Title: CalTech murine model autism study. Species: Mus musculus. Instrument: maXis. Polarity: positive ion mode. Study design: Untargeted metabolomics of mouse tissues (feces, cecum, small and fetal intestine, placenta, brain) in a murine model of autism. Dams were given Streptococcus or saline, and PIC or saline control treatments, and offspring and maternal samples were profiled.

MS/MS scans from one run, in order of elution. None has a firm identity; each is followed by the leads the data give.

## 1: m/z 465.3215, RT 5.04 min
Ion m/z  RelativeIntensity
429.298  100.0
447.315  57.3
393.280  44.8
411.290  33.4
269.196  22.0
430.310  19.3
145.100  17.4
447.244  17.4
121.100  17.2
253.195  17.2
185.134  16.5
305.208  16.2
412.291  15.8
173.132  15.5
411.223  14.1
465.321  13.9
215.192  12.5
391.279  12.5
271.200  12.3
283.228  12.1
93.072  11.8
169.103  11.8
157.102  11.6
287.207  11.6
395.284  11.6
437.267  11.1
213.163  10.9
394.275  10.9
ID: Best ion formula, uncertain: C27H45O6+.

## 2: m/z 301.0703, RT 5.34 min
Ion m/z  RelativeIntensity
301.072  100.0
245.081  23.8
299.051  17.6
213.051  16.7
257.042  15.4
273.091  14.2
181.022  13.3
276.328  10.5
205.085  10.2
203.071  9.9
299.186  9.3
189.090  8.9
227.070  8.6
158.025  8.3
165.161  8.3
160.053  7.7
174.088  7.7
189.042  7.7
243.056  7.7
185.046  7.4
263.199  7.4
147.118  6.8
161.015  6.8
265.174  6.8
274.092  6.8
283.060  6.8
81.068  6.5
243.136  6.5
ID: Composition C16H13O6+; not identified further.

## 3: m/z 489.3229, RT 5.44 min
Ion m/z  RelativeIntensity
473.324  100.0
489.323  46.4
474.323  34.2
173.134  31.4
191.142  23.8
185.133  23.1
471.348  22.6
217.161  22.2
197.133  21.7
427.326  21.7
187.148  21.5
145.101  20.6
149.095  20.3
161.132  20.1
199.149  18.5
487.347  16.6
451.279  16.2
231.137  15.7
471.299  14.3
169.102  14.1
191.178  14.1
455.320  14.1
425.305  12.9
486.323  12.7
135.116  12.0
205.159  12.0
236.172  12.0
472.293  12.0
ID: Small ions: 161.132 C12H17+, 145.101 C11H13+.

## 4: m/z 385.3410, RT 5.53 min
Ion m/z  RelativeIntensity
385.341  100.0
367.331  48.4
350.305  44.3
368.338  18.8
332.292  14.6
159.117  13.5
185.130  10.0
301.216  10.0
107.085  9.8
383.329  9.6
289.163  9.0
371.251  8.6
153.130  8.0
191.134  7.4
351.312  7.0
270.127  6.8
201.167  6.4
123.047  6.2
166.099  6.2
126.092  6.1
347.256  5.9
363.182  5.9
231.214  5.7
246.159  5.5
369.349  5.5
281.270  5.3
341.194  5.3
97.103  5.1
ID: Composition C22H45N2O3+; not identified further. A better scan would help confirm this.

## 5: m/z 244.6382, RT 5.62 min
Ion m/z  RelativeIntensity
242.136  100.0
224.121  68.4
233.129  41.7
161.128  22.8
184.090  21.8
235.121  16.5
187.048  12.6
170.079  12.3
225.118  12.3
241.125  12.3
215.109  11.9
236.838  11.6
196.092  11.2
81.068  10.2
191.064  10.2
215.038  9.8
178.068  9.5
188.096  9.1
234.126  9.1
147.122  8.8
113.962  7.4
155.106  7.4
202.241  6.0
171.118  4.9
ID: Unassigned.

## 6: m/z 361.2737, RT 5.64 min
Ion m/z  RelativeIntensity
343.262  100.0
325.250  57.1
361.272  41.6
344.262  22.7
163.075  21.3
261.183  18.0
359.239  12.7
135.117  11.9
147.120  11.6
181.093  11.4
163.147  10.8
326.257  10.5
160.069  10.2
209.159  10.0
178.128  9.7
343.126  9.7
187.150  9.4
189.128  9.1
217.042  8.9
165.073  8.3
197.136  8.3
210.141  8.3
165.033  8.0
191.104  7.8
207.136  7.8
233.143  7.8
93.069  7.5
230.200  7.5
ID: Composition C23H37O3+; not identified further.

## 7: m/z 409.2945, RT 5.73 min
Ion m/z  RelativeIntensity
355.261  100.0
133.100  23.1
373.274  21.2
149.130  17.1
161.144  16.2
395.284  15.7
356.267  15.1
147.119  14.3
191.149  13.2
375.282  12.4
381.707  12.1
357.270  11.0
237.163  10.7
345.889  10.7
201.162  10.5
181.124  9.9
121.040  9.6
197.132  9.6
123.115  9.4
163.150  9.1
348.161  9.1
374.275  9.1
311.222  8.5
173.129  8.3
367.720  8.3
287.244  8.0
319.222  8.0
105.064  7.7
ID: Composition C24H41O5+; not identified further.

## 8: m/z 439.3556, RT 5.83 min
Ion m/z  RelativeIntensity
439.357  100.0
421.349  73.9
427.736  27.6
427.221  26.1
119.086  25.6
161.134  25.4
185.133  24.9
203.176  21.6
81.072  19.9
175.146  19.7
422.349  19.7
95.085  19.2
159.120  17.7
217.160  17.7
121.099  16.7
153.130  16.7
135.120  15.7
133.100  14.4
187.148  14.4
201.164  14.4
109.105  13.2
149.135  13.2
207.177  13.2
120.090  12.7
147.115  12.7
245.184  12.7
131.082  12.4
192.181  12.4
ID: Best ion formula, uncertain: C30H47O2+. Some main peaks are unassigned, so the spectrum may be mixed.

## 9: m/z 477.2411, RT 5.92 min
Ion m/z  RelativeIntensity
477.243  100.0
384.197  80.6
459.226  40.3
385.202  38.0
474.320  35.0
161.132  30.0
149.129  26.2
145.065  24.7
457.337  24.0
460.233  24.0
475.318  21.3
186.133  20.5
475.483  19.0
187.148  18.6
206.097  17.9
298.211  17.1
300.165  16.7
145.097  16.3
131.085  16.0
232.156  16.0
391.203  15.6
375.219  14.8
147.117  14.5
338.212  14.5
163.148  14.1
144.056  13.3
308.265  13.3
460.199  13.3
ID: Small ions: 163.148 C12H19+, 161.132 C12H17+, 149.129 C6H17N2O2+, 147.117 C11H15+, 145.097 C6H13N2O2+, 144.056 C8H6N3+, 131.085 C10H11+.

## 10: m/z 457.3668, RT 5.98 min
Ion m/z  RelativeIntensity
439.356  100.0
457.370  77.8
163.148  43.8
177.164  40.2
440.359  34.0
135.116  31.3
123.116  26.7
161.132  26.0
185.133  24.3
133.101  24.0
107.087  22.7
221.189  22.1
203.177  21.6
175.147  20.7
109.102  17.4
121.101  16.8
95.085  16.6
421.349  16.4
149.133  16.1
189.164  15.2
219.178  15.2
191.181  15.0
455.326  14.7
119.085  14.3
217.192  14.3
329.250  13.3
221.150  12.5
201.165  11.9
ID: Formula candidates: C30H49O3+ 0.97. If C30H49O3+: main product ions: 439.356 C30H47O2+, 221.189 C15H25O+, 189.164 C14H21+, 185.133 C14H17+, 177.164 C13H21+, 163.148 C12H19+, 161.132 C12H17+, 149.133 C11H17+, 135.116 C10H15+, 133.101 C10H13+, 123.116 C9H15+, 121.101 C9H13+, 119.085 C9H11+, 109.102 C8H13+, 95.085 C7H11+. Precursor loses H2O to 439.356.

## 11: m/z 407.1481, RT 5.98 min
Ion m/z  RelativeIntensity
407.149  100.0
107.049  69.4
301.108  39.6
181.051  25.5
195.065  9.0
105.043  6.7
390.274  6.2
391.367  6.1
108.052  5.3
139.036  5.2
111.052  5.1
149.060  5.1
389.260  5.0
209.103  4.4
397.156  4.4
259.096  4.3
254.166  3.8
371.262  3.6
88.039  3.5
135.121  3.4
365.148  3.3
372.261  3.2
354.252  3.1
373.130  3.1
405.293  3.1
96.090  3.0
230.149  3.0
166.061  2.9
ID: C24H23O6+; most likely C24H22O6 as [M+H]+. No structure assigned. A better scan would help confirm this.
Chance of each structure for C24H22O6 [M+H]+: COc1ccc(C2c3ccc(O)cc3OCC2c2ccc(O)cc2)c(O)c1C(C)=O 0.23 | COc1cc(O)c(C(C)=O)cc1C1CC(c2ccc(O)cc2)Oc2cc(O)ccc21 0.06 | COc1cc(O)c(C(C)=O)cc1C1c2ccc(O)cc2OCC1c1ccc(O)cc1 0.05 | COc1ccc(C2CC(c3ccc(O)cc3)Oc3cc(O)ccc32)c(O)c1C(C)=O 0.04 | something else 0.62
Peaks: m/z 107.049 C7H7O+ | m/z 149.060 C9H9O2+ | m/z 195.065 C10H11O4+ | m/z 259.096 C15H15O4+ | m/z 407.149 C24H23O6+ precursor

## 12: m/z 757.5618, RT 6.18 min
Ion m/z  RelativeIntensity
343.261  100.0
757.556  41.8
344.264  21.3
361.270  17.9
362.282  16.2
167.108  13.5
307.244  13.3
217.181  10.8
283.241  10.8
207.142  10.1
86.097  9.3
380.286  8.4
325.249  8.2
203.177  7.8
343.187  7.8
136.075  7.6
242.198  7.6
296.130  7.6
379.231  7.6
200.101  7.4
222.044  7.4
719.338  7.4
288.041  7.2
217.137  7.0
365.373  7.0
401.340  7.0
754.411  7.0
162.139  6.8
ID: Best ion formula, uncertain: C46H77O8+.

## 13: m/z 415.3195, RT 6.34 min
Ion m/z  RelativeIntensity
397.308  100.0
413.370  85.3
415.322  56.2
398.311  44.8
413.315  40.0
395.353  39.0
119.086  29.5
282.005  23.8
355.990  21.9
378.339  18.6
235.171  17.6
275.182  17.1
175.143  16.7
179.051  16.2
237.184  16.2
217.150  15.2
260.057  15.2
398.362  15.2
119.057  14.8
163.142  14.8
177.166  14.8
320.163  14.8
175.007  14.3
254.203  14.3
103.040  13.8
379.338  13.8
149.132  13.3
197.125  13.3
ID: Composition C27H43O3+; not identified further. A better scan would help confirm this. Some main peaks are unassigned, so the spectrum may be mixed.

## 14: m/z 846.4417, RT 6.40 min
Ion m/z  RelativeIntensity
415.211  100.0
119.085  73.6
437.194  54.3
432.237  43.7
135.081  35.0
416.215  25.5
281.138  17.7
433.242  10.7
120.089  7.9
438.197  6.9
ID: Small ions: 135.081 C9H11O+, 119.085 C9H11+.

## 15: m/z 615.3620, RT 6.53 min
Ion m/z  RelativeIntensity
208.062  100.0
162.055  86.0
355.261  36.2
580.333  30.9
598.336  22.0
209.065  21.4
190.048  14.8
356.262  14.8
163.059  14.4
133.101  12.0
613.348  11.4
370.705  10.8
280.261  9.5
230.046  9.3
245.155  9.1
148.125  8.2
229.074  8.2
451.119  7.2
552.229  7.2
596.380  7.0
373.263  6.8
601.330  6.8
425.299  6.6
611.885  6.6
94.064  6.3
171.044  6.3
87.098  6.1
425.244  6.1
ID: Precursor loses NH3 to 598.336. Small ions: 133.101 C10H13+.
